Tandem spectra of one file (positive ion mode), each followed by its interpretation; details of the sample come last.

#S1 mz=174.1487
main peaks, 20-100% | 88.022	98.097 [C6H12N+]	130.032	156.138 [C9H18NO+]
other peaks, 0-20% | 58.066 [C3H8N+]	157.140
Best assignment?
Ion formula C9H20NO2+; adduct and structure open. (p = 1.00). Elutes at 7.6 min.
Ranked candidates for C9H21NO3 [M+H-H2O]+: Triisopropanolamine, CC(O)CN(CC(C)O)CC(C)O, p=0.30; not listed, p=0.70

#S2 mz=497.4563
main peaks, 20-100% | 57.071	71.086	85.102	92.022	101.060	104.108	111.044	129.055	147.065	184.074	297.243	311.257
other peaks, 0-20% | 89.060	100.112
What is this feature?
By mass alone: 129.055 C6H9O3+, 111.044 C6H7O2+, 104.108 C5H14NO+, 101.060 C5H9O2+, 100.112 C6H14N+, 89.060 C4H9O2+, 85.102 C6H13+, 71.086 C5H11+. Possible markers: 104.108 (choline). Elutes at 7.7 min.

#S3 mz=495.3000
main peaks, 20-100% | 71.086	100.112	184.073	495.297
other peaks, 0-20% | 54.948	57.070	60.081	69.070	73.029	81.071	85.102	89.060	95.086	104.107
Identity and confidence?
By mass alone: 104.107 C5H14NO+, 100.112 C6H14N+, 95.086 C7H11+, 89.060 C4H9O2+, 85.102 C6H13+, 81.071 C6H9+, 73.029 C3H5O2+, 71.086 C5H11+, 69.070 C5H9+, 60.081 C3H10N+, 57.070 C4H9+. Possible markers: 104.107 (choline), 89.060 (polyethylene glycol unit). Elutes at 7.6 min.

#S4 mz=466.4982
main peaks, 20-100% | 466.498 [precursor]
other peaks, 0-20% | 57.071 [C4H9+]	69.070 [C5H9+]	71.086 [C5H11+]	73.029	81.070 [C6H9+]	85.102 [C6H13+]	89.060	92.022	95.086 [C7H11+]	97.101 [C7H13+]	211.205	267.268 [C18H35O+]	421.355
Best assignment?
C31H64NO+; most likely C31H64NO as [M]+. No structure assigned. (p = 0.77). Elutes at 7.6 min.
Ranked candidates for C31H64NO [M]+: CCCCCCCCCCCCCC(=O)CCCC[N+](C)(C)CCCCCCCCCCC (in silico), p=0.17; not listed, p=0.83

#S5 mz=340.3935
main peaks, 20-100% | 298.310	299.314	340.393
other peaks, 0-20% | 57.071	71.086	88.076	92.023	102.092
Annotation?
Best ion formula, uncertain: C23H50N+. Some main peaks are unassigned, so the spectrum may be mixed. Elutes at 7.6 min.

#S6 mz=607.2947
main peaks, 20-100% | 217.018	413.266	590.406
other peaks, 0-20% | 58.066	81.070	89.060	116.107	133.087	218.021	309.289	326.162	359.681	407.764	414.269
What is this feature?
By mass alone: 133.087 C6H13O3+, 116.107 C6H14NO+, 89.060 C4H9O2+, 81.070 C6H9+. Possible markers: 89.060 (polyethylene glycol unit). Elutes at 7.6 min.

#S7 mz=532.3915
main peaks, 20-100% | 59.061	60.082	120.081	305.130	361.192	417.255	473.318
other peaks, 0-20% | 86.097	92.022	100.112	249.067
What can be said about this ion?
By mass alone: 120.081 C8H10N+, 100.112 C6H14N+, 86.097 C5H12N+. Possible markers: 120.081 (phenylalanine immonium). Elutes at 7.6 min.

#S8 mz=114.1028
main peaks, 20-100% | 58.066 [C3H8N+]	71.061 [C3H7N2+]	96.081	114.103 [precursor]
other peaks, 0-20% | 55.019	56.050 [C3H6N+]	70.066 [C4H8N+]	72.045	72.081 [C4H10N+]	88.937
Which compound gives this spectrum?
C5H12N3+; most likely C5H11N3 as [M+H]+. No structure assigned. (p = 0.73). Elutes at 7.6 min.

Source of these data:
Species: Homo sapiens
MS platform: Q-Exactive MS
Study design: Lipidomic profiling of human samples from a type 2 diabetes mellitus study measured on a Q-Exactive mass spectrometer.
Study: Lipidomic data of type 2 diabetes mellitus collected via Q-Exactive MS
